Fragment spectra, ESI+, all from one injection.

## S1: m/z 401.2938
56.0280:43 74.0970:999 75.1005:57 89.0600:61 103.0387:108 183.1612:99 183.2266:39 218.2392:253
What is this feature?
Small ions: 103.0387 C4H7O3+, 89.0600 C4H9O2+, 74.0970 C4H12N+. Elutes at 2.1 min.

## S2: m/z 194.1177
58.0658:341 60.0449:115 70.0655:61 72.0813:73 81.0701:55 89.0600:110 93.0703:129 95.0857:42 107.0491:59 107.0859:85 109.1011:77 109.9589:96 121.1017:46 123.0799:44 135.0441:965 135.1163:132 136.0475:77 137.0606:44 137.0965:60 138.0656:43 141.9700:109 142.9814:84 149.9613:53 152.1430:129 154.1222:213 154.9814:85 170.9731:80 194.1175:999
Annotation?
Ion C11H16NO2+, likely [M]+ of C11H16NO2; structure open. Elutes at 2.7 min.
Annotated peaks: 58.0658: C3H8N+; 60.0449: C2H6NO+; 70.0655: C4H8N+; 72.0813: C4H10N+; 81.0701: C6H9+; 93.0703: C7H9+; 95.0857: C7H11+ (loss of C4H5NO2); 107.0491: C7H7O+ (loss of C4H9NO); 107.0859: C8H11+ (loss of C3H5NO2); 109.1011: C8H13+ (loss of C3H3NO2); 123.0799: C8H11O+ (loss of C3H5NO); 135.0441: C8H7O2+ (loss of C3H9N); 137.0606: C8H9O2+ (loss of C3H7N); 137.0965: C9H13O+ (loss of C2H3NO); 194.1175: precursor
Possible structures for C11H16NO2 [M]+ (probability): 0.44 (4-carboxyphenyl)methyl-trimethylazanium, C[N+](C)(C)Cc1ccc(C(=O)O)cc1; 0.56 none of these

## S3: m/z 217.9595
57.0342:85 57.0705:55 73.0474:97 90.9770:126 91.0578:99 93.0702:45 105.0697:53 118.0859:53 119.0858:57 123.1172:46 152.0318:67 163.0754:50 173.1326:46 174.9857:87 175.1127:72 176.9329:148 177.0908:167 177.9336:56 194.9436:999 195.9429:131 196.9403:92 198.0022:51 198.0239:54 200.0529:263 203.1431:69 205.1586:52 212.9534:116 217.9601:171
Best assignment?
Not annotated. Elutes at 3.1 min.

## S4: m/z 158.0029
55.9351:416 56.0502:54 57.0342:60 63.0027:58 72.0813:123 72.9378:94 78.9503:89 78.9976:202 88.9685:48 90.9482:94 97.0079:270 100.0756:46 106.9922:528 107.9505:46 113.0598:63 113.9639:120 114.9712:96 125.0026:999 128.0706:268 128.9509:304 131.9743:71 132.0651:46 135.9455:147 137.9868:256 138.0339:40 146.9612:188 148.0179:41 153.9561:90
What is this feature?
Unassigned. Elutes at 3.2 min.

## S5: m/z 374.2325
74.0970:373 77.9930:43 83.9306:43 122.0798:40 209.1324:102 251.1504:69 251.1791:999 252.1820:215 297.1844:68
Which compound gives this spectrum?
Best ion formula, uncertain: C22H32NO4+. Elutes at 3.3 min.
Annotated peaks: 209.1324: C16H17+; 251.1791: C19H23+; 297.1844: C20H25O2+ (loss of C2H7NO2)

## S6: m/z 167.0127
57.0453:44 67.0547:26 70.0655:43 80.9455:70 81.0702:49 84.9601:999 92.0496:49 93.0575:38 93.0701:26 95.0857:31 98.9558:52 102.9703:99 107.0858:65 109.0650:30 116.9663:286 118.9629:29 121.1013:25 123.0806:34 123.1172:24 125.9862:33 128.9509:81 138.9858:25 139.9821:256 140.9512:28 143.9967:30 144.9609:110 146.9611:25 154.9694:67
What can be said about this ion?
Reads as inorganic or metal-containing ion. A better scan would help confirm this. Elutes at 3.6 min.

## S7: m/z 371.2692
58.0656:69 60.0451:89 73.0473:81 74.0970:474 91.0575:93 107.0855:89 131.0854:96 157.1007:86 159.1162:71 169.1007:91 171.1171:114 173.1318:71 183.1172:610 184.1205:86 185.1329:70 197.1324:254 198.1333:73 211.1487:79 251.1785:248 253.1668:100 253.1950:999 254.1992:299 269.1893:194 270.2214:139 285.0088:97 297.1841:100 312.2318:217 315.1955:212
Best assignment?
Best ion formula, uncertain: C23H35N2O2+. Another ion of the same compound would help confirm this. Elutes at 3.9 min.
Annotated peaks: 58.0656: C3H8N+; 60.0451: C2H6NO+; 74.0970: C4H12N+; 107.0855: C8H11+; 131.0854: C10H11+; 157.1007: C12H13+; 159.1162: C12H15+; 169.1007: C13H13+; 171.1171: C13H15+; 173.1318: C13H17+; 183.1172: C14H15+; 185.1329: C14H17+; 197.1324: C15H17+; 211.1487: C16H19+; 253.1950: C19H25+; 270.2214: C19H28N+; 312.2318: C21H30NO+ (loss of C2H5NO)

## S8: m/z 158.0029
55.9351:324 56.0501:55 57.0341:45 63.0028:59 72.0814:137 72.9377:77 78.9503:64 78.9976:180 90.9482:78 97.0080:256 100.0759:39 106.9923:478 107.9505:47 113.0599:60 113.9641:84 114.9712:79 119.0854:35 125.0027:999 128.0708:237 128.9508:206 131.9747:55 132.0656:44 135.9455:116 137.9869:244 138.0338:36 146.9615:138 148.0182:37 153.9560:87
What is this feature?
No confident match or formula. Elutes at 4.1 min.

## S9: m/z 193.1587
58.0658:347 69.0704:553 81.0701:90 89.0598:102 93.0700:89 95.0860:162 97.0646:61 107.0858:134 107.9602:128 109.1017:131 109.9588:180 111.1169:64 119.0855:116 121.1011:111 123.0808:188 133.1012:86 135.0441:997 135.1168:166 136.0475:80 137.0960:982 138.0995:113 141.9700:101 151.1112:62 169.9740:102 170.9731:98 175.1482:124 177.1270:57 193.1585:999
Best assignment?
Ion C13H21O+, likely [M+H]+ of C13H20O; structure open. Elutes at 4.5 min.
Annotated peaks: 69.0704: C5H9+; 81.0701: C6H9+; 93.0700: C7H9+; 95.0860: C7H11+ (loss of C6H10O); 97.0646: C6H9O+ (loss of C7H12); 107.0858: C8H11+ (loss of C5H10O); 109.1017: C8H13+ (loss of C5H8O); 111.1169: C8H15+ (loss of C5H6O); 119.0855: C9H11+ (loss of C4H10O); 123.0808: C8H11O+ (loss of C5H10); 137.0960: C9H13O+ (loss of C4H8); 151.1112: C10H15O+ (loss of C3H6); 175.1482: C13H19+ (loss of H2O); 177.1270: C12H17O+ (loss of CH4); 193.1585: precursor

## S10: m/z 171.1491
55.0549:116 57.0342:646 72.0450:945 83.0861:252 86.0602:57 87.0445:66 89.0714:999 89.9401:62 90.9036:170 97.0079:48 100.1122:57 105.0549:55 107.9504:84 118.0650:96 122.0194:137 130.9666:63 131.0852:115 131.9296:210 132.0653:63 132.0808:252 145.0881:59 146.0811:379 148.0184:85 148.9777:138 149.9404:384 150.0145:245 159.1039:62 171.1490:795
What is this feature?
Ion C9H19N2O+, likely [M+H]+ of C9H18N2O; structure open. Elutes at 4.6 min.
Annotated peaks: 55.0549: C4H7+; 57.0342: C3H5O+; 72.0450: C3H6NO+ (loss of C6H13N); 83.0861: C6H11+ (loss of C3H8N2O); 86.0602: C4H8NO+ (loss of C5H11N); 89.0714: C3H9N2O+ (loss of C6H10); 100.1122: C6H14N+ (loss of C3H5NO); 171.1490: precursor

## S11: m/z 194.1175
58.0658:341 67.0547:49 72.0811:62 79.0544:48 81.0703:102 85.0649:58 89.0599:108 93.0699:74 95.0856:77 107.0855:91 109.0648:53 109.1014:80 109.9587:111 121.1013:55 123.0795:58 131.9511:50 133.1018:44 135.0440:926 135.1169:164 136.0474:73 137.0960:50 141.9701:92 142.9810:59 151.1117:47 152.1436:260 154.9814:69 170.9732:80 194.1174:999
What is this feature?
Ion C11H16NO2+, likely [M+H]+ of C11H15NO2; structure open. Elutes at 4.6 min.
Annotated peaks: 58.0658: C3H8N+; 67.0547: C5H7+; 72.0811: C4H10N+; 79.0544: C6H7+; 81.0703: C6H9+; 85.0649: C5H9O+; 93.0699: C7H9+; 95.0856: C7H11+ (loss of C4H5NO2); 107.0855: C8H11+ (loss of C3H5NO2); 109.0648: C7H9O+ (loss of C4H7NO); 109.1014: C8H13+ (loss of C3H3NO2); 135.0440: C8H7O2+ (loss of C3H9N); 137.0960: C9H13O+ (loss of C2H3NO); 151.1117: C10H15O+ (loss of HNCO); 194.1174: precursor

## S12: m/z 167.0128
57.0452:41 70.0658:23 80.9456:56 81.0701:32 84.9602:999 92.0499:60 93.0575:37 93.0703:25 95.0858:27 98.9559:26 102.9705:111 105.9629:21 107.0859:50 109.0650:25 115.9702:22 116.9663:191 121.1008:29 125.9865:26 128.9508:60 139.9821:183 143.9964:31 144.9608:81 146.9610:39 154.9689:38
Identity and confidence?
Small ions: 92.0499 C6H6N+. Elutes at 4.7 min.

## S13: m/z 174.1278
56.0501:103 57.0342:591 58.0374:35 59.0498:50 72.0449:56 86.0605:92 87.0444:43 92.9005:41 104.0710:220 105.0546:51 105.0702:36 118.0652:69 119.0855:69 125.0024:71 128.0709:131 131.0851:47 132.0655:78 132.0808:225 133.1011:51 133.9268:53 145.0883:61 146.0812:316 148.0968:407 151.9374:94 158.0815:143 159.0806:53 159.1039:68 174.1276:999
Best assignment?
Best ion formula, uncertain: C12H16N+. Much of the strong signal is not assigned to this ion. Elutes at 4.8 min.

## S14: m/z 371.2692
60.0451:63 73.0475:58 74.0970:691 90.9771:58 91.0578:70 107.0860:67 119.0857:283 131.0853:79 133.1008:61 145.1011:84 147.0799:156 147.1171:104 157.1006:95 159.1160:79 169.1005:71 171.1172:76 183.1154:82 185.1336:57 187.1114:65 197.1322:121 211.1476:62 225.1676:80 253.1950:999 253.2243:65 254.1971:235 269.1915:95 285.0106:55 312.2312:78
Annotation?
Best ion formula, uncertain: C23H35N2O2+. Elutes at 4.9 min.
Annotated peaks: 60.0451: C2H6NO+; 74.0970: C4H12N+; 107.0860: C8H11+; 119.0857: C9H11+; 131.0853: C10H11+; 145.1011: C11H13+; 147.0799: C10H11O+; 147.1171: C11H15+; 157.1006: C12H13+; 159.1160: C12H15+; 169.1005: C13H13+; 171.1172: C13H15+; 185.1336: C14H17+; 187.1114: C13H15O+; 197.1322: C15H17+; 211.1476: C16H19+; 253.1950: C19H25+

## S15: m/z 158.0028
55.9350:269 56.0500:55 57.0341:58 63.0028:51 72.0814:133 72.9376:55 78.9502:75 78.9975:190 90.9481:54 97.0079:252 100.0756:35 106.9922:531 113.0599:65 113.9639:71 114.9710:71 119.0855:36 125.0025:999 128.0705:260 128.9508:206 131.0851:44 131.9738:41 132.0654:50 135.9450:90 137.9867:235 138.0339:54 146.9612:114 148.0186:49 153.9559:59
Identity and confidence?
No annotation. Elutes at 4.9 min.

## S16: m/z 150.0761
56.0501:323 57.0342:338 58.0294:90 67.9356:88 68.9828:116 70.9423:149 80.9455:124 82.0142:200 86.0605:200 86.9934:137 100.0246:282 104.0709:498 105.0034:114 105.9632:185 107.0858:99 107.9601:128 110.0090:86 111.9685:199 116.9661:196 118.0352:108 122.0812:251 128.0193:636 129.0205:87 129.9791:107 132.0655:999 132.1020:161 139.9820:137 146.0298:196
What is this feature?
Ion C5H12NO4+, likely [M+H]+ of C5H11NO4; structure open. Elutes at 5.0 min.

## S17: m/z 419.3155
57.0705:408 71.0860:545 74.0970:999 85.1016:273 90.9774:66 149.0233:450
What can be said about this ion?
Ion formula C26H43O4+; adduct and structure open. Likely class: Benzene and substituted derivatives. Elutes at 5.0 min.
Annotated peaks: 57.0705: C4H9+; 71.0860: C5H11+; 85.1016: C6H13+; 149.0233: C8H5O3+

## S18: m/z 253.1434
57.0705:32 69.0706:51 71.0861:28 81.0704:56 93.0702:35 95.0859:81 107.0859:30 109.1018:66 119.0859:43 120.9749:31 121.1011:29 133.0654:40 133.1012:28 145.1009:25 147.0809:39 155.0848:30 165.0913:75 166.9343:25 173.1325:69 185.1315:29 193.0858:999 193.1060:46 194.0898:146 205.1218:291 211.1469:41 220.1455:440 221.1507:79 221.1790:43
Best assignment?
Ion C14H21O4+, likely [M+H]+ of C14H20O4; structure open. Elutes at 5.2 min.
Annotated peaks: 69.0706: C5H9+; 81.0704: C6H9+; 95.0859: C7H11+; 109.1018: C8H13+; 119.0859: C9H11+; 165.0913: C10H13O2+ (loss of C4H8O2); 173.1325: C13H17+ (loss of CH4O4); 193.0858: C11H13O3+ (loss of C3H8O); 205.1218: C13H17O2+ (loss of CH4O2)
Possible structures for C14H20O4 [M+H]+ (probability): 0.20 COC1=C(C)C(=O)C(C(=O)C(C)C)C(=O)C1(C)C; 0.80 none of these

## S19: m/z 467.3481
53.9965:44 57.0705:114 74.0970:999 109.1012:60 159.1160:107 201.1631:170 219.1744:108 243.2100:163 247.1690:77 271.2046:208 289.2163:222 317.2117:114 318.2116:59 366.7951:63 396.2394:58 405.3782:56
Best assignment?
Best ion formula, uncertain: C26H47N2O5+. Another ion of the same compound would help confirm this. Elutes at 5.2 min.
Annotated peaks: 57.0705: C4H9+; 74.0970: C4H12N+; 109.1012: C8H13+; 201.1631: C15H21+; 219.1744: C15H23O+; 247.1690: C16H23O2+; 289.2163: C19H29O2+

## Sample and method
Source given for the study: environmental samples
Mass spectrometer: Q Exactive HF
Preparation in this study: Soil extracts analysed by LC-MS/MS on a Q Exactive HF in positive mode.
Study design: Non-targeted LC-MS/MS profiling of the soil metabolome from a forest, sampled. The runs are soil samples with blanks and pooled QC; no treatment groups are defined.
Material: forest soil
Setting: forest
Method: positive mode LC-MS/MS, Q Exactive HF
Study: Tuebingen Forest Soil Meta-Metabolome
